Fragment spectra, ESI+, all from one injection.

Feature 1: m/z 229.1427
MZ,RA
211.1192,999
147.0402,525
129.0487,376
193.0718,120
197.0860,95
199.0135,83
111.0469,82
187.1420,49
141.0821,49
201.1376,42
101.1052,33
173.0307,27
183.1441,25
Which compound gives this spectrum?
Tentative composition C12H21O4+. This scan alone may not settle the call. Much of the strong signal is not assigned to this ion. Observed at 14.1 min.

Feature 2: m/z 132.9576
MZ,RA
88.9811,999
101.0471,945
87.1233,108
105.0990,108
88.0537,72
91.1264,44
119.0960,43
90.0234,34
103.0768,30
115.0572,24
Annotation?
Reads as inorganic or metal-containing ion. This scan alone may not settle the call. Observed at 14.1 min.

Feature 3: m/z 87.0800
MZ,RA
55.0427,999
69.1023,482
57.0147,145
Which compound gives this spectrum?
Ion formula C5H11O+; adduct and structure open. This scan alone may not settle the call. Much of the strong signal is not assigned to this ion. Observed at 14.1 min.

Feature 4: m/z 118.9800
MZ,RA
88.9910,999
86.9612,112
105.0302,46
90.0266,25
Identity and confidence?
Reads as inorganic or metal-containing ion. This scan alone may not settle the call. Observed at 14.1 min.

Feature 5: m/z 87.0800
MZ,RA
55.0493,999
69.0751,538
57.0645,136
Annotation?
Ion formula C5H11O+; adduct and structure open. This scan alone may not settle the call. Much of the strong signal is not assigned to this ion. Observed at 14.1 min.

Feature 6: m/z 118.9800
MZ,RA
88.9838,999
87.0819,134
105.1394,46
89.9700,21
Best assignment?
Reads as inorganic or metal-containing ion. Observed at 14.1 min.

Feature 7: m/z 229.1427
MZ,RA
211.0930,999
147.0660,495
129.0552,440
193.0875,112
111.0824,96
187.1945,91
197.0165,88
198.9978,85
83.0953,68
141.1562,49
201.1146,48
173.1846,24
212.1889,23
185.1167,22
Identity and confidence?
Ion formula C12H21O4+; adduct and structure open. This scan alone may not settle the call. Much of the strong signal is not assigned to this ion. Observed at 14.1 min.

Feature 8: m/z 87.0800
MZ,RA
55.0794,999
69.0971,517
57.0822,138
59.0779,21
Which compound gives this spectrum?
Ion formula C5H11O+; adduct and structure open. This scan alone may not settle the call. Much of the strong signal is not assigned to this ion. Observed at 14.1 min.

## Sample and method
Sample origin: Homo sapiens
Mass spectrometer: LTQ Orbitrap Velos (Thermo Scientific)
Run details: material: maternal plasma
Data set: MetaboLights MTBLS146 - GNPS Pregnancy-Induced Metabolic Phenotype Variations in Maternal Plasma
Keywords: Homo sapiens
Repository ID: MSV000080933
